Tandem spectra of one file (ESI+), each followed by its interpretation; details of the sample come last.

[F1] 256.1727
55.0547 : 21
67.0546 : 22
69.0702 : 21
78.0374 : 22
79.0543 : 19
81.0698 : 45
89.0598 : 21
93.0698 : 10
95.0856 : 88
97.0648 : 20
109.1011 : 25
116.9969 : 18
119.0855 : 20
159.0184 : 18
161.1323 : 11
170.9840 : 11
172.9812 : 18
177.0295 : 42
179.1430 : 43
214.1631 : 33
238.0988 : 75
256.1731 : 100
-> Ion formula probably C14H26NOS+. Estimated probability 0.54. Elutes at 5.8 min.
Fragment ions: 55.0547 C4H7+; 67.0546 C5H7+; 69.0702 C5H9+; 78.0374 C2H8NS+; 79.0543 C6H7+; 81.0698 C6H9+; 93.0698 C7H9+; 95.0856 C7H11+; 97.0648 C6H9O+; 109.1011 C8H13+; 119.0855 C9H11+; 161.1323 C12H17+; 179.1430 C12H19O+; 214.1631 C12H24NS+; 256.1731 C14H26NOS+ precursor

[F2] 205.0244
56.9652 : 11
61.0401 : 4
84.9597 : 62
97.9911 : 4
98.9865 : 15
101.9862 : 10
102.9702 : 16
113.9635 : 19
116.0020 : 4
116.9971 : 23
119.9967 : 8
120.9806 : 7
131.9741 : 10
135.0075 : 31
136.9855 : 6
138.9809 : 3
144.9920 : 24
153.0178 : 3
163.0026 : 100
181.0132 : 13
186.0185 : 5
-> Reads as inorganic or metal-containing ion. Estimated probability 0.80. Elutes at 5.8 min.

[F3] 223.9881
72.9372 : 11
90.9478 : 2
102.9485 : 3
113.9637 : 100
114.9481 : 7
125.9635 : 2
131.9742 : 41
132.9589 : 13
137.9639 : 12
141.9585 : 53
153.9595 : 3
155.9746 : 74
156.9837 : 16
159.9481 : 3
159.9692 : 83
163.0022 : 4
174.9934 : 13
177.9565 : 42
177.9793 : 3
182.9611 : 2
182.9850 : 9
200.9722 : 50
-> Reads as inorganic or metal-containing ion. Estimated probability 0.80. Elutes at 5.8 min.

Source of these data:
Species: Homo sapiens
MS platform: Q Exactive
Preparation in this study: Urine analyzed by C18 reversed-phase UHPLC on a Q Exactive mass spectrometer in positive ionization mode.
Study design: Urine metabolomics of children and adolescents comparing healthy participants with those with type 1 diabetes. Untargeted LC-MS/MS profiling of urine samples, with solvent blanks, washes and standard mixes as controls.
Method: C18 RP-UHPLC positive mode, Q Exactive
Clinical group: healthy
Material: urine
Dataset: SEED Grants - - Urine
